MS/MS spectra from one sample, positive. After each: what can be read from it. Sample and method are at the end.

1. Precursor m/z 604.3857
121.0649 = 0.068 C8H9O+
163.0758 = 0.140 C10H11O2+
177.1279 = 0.867 C12H17O+ (piece *Cc1cc(C)c(O)c(C(C)(C)C)c1)
207.1023 = 0.807 C12H15O3+
219.1387 = 0.116 C14H19O2+ (piece *C(=O)CCc1cc(C)c(O)c(C(C)(C)C)c1)
263.1649 = 1.000 C16H23O3+ (piece *CCOC(=O)CCc1cc(C)c(O)c(C(C)(C)C)c1)
Assignment: [M+NH4]+ of C34H50O8, probably Cc1cc(CCC(=O)OCCOCCOCCOC(=O)CCc2cc(C)c(O)c(C(C)(C)C)c2)cc(C(C)(C)C)c1O. Class: Benzene and substituted derivatives. Eluted at 2.6 min.
Structure candidates for C34H50O8 [M+NH4]+, most likely first: Cc1cc(CCC(=O)OCCOCCOCCOC(=O)CCc2cc(C)c(O)c(C(C)(C)C)c2)cc(C(C)(C)C)c1O (0.83); none of these (0.17)

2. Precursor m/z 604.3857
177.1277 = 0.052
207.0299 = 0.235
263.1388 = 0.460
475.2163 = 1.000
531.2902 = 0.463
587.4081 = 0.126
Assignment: Composition C34H54NO8+; not identified further. A better scan would help confirm this. Eluted at 2.7 min.

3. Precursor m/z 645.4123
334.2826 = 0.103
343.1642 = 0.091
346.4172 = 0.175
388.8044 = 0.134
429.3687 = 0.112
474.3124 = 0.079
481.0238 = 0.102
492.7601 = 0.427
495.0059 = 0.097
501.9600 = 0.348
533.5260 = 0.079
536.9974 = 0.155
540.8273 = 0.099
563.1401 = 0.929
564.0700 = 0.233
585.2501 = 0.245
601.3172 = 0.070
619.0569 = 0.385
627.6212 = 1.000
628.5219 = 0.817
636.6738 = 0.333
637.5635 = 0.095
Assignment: Tentative composition C36H57N2O8+. Another ion of the same compound would help confirm this. Much of the strong signal is not assigned to this ion. Eluted at 2.6 min.

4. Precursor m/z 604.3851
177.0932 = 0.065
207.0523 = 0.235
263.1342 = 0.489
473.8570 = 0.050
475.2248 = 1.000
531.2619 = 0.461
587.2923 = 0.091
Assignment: Composition C34H54NO8+; not identified further. A better scan would help confirm this. Eluted at 2.3 min.

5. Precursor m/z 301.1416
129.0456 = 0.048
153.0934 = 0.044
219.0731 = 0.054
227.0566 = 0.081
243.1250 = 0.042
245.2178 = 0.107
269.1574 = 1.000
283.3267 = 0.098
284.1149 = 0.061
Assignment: Composition C16H22NaO4+; not identified further. Another ion of the same compound would help confirm this. Much of the strong signal is not assigned to this ion. Eluted at 2.8 min.

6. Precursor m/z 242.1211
137.0387 = 0.078
198.2346 = 0.105
201.1196 = 0.093
207.1204 = 0.054
210.1760 = 0.046
214.1518 = 0.119
224.0866 = 1.000 C12H16O2S+•
225.1969 = 0.644
Assignment: Tentative composition C12H20NO2S+. A better scan would help confirm this. Eluted at 2.3 min.

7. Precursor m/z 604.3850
121.0651 = 0.065 C8H9O+
163.0759 = 0.136 C10H11O2+
177.1279 = 0.855 C12H17O+ (piece *Cc1cc(C)c(O)c(C(C)(C)C)c1)
207.1023 = 0.809 C12H15O3+
219.1388 = 0.103 C14H19O2+ (piece *C(=O)CCc1cc(C)c(O)c(C(C)(C)C)c1)
263.1649 = 1.000 C16H23O3+ (piece *CCOC(=O)CCc1cc(C)c(O)c(C(C)(C)C)c1)
Assignment: [M+NH4]+ of C34H50O8, probably Cc1cc(CCC(=O)OCCOCCOCCOC(=O)CCc2cc(C)c(O)c(C(C)(C)C)c2)cc(C(C)(C)C)c1O. Eluted at 2.4 min.
Structure candidates for C34H50O8 [M+NH4]+, most likely first: Cc1cc(CCC(=O)OCCOCCOCCOC(=O)CCc2cc(C)c(O)c(C(C)(C)C)c2)cc(C(C)(C)C)c1O (0.83); none of these (0.17)

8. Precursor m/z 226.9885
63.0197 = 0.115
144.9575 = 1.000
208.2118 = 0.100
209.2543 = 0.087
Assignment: Reads as salt cluster ion (C4H7O5Na4+). A better scan would help confirm this. Eluted at 2.7 min.

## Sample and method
Species: Homo sapiens
Instrument: LTQ Orbitrap Velos
Method: positive ion mode lipidomics, LC-MS/MS
Time: 72 h
Material: cultured cells (lipid extract)
Strain: Huh7 cell line
Dose: 5 uM
Project: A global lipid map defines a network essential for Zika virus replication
Tags: lipidomics, Zika virus
